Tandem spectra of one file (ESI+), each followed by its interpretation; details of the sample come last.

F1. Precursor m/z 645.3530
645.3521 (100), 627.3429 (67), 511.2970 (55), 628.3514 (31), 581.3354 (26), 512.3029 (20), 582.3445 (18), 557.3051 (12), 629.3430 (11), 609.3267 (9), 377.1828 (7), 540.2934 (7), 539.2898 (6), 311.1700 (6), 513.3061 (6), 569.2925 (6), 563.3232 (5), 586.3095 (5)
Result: Neutral losses: H2O to 627.3429, CH2O2 + H2O to 581.3354. Formula: undetermined. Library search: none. Eluted at 4.9 min.

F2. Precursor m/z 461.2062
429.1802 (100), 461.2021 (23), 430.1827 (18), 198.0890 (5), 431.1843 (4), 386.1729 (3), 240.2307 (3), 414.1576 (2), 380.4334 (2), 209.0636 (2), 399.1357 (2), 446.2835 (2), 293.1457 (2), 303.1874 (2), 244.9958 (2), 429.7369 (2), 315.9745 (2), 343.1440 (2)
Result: Tentative composition C27H29N2O5+. Estimated probability 0.53. Eluted at 4.9 min.
Assigned peaks: m/z 461.2021 precursor; m/z 429.1802 C26H25N2O4+ (loss of CH4O)

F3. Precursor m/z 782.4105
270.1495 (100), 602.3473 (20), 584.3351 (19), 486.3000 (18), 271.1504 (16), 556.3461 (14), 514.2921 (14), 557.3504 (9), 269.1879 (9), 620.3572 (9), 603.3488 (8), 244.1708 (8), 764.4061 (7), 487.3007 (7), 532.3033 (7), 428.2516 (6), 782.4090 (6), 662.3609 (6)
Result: Tentative composition C43H60NO12+. Estimated probability 0.80. Eluted at 5.0 min.
Assigned peaks: m/z 782.4090 precursor; m/z 620.3572 C37H50NO7+; m/z 602.3473 C37H48NO6+; m/z 584.3351 C37H46NO5+; m/z 556.3461 C29H50NO9+; m/z 532.3033 C33H42NO5+; m/z 514.2921 C30H42O7+•; m/z 486.3000 C32H40NO3+; m/z 270.1495 C17H20NO2+

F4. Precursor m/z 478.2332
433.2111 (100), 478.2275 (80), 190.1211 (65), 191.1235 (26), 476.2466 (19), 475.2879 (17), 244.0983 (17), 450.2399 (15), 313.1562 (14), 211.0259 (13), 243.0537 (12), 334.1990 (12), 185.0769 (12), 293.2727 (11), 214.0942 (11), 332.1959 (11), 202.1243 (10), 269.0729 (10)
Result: Neutral losses: CO to 450.2399, CH3NO to 433.2111. Formula: undetermined. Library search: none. Eluted at 5.1 min.

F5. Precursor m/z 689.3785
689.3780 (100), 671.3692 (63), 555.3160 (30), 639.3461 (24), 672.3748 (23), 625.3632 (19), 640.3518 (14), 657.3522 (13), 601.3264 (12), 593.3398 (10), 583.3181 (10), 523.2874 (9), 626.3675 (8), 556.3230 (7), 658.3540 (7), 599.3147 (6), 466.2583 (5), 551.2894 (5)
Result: Neutral losses: H2O to 671.3692, CH4O to 657.3522, CH2O2 + H2O to 625.3632. Formula: undetermined. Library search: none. Eluted at 5.2 min.

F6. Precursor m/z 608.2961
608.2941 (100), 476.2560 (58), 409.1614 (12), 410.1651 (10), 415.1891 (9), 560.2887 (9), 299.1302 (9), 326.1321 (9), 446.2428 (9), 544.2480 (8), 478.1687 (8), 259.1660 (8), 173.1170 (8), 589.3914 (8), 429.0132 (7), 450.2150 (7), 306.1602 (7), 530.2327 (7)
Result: Neutral losses: C5H8O4 to 476.2560, C6H10O5 to 446.2428. Formula: undetermined. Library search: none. Eluted at 5.4 min.

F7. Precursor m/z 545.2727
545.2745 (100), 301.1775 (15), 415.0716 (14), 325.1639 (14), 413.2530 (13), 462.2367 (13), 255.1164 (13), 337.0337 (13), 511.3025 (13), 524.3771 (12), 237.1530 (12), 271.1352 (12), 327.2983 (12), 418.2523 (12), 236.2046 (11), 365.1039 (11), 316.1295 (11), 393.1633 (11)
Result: Tentative composition C29H38N4NaO5+. This ion alone may not settle the call. Eluted at 5.6 min.

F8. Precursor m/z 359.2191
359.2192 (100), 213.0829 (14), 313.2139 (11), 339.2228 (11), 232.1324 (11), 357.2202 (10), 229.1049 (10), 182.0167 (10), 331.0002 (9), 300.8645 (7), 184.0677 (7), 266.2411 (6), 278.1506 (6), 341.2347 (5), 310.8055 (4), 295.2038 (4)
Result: The ion is C20H32NaO4+. This ion alone may not settle the call. Eluted at 6.0 min.

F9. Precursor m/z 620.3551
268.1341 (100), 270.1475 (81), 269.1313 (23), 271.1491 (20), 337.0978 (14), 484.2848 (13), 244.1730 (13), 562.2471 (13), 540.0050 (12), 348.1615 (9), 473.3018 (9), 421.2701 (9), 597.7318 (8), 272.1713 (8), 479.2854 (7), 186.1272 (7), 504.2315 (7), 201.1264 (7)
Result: Tentative composition C37H50NO7+. A better scan would help confirm this. Estimated probability 0.71. Eluted at 6.0 min.
Assigned peaks: m/z 484.2848 C32H38NO3+; m/z 270.1475 C17H20NO2+; m/z 269.1313 C21H17+; m/z 268.1341 C17H18NO2+; m/z 201.1264 C14H17O+; m/z 186.1272 C13H16N+

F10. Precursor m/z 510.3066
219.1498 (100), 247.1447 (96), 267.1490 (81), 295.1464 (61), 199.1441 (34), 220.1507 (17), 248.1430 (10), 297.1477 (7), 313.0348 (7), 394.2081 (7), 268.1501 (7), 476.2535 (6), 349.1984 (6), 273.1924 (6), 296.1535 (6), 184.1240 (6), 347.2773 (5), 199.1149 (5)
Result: Tentative composition C28H40N5O4+. Estimated probability 0.81. Eluted at 6.1 min.
Assigned peaks: m/z 297.1477 C19H21O3+; m/z 273.1924 C12H25N4O3+; m/z 267.1490 C17H19N2O+; m/z 248.1430 C18H18N+; m/z 247.1447 C14H19N2O2+; m/z 219.1498 C13H19N2O+; m/z 199.1441 C10H19N2O2+

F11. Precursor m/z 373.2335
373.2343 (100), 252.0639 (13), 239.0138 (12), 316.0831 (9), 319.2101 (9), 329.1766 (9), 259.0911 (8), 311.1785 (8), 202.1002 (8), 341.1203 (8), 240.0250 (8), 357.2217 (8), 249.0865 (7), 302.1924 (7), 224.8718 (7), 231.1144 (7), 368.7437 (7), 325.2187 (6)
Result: Tentative composition C21H34NaO4+. This ion alone may not settle the call. Eluted at 6.8 min.

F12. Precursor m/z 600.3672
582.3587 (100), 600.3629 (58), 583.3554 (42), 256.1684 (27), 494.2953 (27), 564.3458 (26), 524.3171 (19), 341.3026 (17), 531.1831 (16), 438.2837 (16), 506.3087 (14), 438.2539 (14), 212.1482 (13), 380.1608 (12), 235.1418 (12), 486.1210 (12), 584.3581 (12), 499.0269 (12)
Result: Neutral losses: H2O to 582.3587, 2 H2O to 564.3458. Formula: undetermined. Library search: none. Eluted at 6.9 min.

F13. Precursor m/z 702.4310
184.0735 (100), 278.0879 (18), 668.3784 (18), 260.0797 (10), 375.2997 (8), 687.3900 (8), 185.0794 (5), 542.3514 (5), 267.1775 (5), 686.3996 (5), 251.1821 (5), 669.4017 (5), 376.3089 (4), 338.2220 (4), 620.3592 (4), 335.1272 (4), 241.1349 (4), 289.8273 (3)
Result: Tentative composition C34H66NNaO10P+. Estimated probability 0.57. Eluted at 6.9 min.
Assigned peaks: m/z 686.3996 C33H62NNaO10P+ (loss of CH4)

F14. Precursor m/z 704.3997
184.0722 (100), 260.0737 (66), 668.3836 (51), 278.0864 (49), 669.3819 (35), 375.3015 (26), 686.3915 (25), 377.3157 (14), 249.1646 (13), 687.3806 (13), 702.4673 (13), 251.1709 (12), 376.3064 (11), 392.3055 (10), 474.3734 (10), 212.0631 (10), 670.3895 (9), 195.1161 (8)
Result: Neutral losses: H2O to 686.3915. Formula: undetermined. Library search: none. Eluted at 7.0 min.

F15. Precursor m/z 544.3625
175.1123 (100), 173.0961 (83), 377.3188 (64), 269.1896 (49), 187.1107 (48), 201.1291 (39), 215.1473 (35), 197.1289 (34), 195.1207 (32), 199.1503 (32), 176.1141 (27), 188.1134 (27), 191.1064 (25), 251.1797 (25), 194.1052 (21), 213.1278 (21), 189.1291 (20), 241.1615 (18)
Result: Tentative composition C32H50NO6+. Eluted at 7.4 min.

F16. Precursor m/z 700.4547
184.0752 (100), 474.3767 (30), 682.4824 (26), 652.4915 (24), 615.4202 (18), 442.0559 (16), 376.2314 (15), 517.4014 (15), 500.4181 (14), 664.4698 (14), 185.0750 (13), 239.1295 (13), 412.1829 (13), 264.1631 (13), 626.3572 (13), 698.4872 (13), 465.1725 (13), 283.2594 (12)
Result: Tentatively the lipid PS O-31:4 (C37H66NO9P, [M+H]+). Estimated probability 0.57. Eluted at 7.5 min.
Assigned peaks: m/z 626.3572 C33H55O9P+•; m/z 474.3767 C26H52NO6+; m/z 239.1295 C16H17NO+•; m/z 184.0752 C12H10NO+

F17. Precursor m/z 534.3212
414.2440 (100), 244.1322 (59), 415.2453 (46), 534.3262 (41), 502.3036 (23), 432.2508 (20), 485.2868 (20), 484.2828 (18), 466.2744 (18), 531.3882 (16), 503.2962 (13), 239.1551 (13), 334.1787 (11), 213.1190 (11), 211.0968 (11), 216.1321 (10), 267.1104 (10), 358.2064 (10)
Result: Tentative composition C33H44NO5+. Estimated probability 0.55. Eluted at 7.6 min.
Structure candidates for C33H43NO5 [M+H]+, most likely first: Pyrrospirone D, COC12Cc3ccc(cc3)OC3C4C5C(=O)C(CC(O)C5(C)C=C(C)C4C4(C)CC(C)CC(C)C34)(C1)C(=O)N2: 0.05; Pyrrospirone P, COC1C2=C3OC(C)C4(C)C=C(C)C5C(C(Oc6ccc(cc6)CC1(O)NC2=O)C1C(C)CC(C)CC51C)C34: 0.05; not listed: 0.90
Assigned peaks: m/z 534.3262 precursor; m/z 484.2828 C32H38NO3+ (loss of CH6O2); m/z 466.2744 C32H36NO2+ (loss of CH8O3); m/z 432.2508 C28H34NO3+; m/z 414.2440 C28H32NO2+; m/z 334.1787 C22H24NO2+; m/z 267.1104 C13H17NO5+•; m/z 244.1322 C15H18NO2+; m/z 211.0968 C11H15O4+

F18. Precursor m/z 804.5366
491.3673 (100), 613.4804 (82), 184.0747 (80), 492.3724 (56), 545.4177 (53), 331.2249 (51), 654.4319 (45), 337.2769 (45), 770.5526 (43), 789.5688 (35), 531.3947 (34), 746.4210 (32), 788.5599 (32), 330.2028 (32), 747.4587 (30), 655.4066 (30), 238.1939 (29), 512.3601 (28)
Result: Tentative composition C42H79NO11P+. A better scan would help confirm this. Estimated probability 0.76. Eluted at 7.8 min.
Assigned peaks: m/z 654.4319 C32H65NO10P+; m/z 545.4177 C34H57O5+; m/z 512.3601 C28H50NO7+; m/z 492.3724 C30H53O3P+•; m/z 337.2769 C24H35N+•; m/z 331.2249 C21H31O3+; m/z 330.2028 C13H33NO6P+; m/z 184.0747 C12H10NO+

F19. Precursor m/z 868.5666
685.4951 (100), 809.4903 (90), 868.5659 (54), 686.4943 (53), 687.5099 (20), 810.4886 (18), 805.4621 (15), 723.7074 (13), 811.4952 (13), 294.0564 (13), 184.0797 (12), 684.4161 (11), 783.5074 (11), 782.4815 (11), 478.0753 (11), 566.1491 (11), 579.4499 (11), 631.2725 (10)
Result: Tentative composition C45H84NNaO11P+. A better scan would help confirm this. Estimated probability 0.72. Eluted at 7.8 min.
Assigned peaks: m/z 868.5659 precursor; m/z 810.4886 C41H74NNaO11P+ (loss of C4H10); m/z 809.4903 C42H75NaO11P+ (loss of C3H9N); m/z 579.4499 C33H65NaO4P+

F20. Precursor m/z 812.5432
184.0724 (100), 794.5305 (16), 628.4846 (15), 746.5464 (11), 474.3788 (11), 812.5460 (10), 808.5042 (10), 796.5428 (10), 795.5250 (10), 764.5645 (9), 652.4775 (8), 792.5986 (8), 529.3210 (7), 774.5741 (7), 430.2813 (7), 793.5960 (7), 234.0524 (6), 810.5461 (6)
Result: Tentatively the lipid PC 36:5;O2 (C44H78NO10P, [M+H]+). Estimated probability 0.63. Eluted at 7.8 min.
Assigned peaks: m/z 812.5460 precursor; m/z 794.5305 C44H77NO9P+ (loss of H2O); m/z 628.4846 C39H67NO3P+; m/z 474.3788 C26H52NO6+; m/z 430.2813 C22H40NO7+; m/z 234.0524 C8H13NO5P+; m/z 184.0724 C5H15NO4P+

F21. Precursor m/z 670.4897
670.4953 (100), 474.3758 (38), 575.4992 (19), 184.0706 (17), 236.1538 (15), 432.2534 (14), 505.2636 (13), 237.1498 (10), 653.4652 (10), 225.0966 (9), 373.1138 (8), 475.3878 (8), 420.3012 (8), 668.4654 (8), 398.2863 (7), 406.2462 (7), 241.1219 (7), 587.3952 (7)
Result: Neutral losses: NH3 to 653.4652. Formula: undetermined. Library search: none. Eluted at 7.9 min.

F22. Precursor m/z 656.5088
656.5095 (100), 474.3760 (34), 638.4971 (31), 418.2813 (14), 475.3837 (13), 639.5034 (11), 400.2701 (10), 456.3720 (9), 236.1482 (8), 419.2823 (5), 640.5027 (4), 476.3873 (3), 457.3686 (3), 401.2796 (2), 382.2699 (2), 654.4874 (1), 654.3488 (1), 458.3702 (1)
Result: Tentative composition C37H70NO8+. Estimated probability 0.63. Eluted at 8.1 min.
Assigned peaks: m/z 656.5095 precursor; m/z 638.4971 C37H68NO7+ (loss of H2O); m/z 418.2813 C21H40NO7+; m/z 400.2701 C21H38NO6+; m/z 236.1482 C10H22NO5+

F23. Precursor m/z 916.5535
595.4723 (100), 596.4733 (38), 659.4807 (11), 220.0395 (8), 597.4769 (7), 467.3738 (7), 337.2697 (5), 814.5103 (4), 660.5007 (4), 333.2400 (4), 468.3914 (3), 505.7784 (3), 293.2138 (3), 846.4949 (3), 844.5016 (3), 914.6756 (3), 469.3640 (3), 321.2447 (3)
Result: Tentative composition C47H83NO14P+. Estimated probability 0.57. Eluted at 8.2 min.
Assigned peaks: m/z 659.4807 C40H68O5P+; m/z 595.4723 C39H63O4+; m/z 467.3738 C28H51O5+

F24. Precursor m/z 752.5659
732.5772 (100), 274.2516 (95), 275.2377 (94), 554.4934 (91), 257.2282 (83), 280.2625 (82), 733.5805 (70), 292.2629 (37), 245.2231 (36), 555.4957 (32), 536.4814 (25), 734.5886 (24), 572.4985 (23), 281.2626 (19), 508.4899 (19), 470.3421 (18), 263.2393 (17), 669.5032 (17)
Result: The ion is C43H78NO9+. Eluted at 9.1 min.

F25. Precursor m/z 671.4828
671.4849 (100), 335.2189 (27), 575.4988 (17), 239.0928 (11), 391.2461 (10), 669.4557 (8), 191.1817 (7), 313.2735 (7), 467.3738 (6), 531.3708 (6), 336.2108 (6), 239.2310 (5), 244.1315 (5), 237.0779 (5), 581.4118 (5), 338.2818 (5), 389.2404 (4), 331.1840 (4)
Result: Tentative composition C39H68NaO7+. This ion alone may not settle the call. Eluted at 9.6 min.

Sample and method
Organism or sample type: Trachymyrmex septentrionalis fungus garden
MS platform: maXis
Method: C18 reversed phase, ESI, maXis Q-TOF
Material: fungus garden
Extract: dichloromethane/methanol
Title: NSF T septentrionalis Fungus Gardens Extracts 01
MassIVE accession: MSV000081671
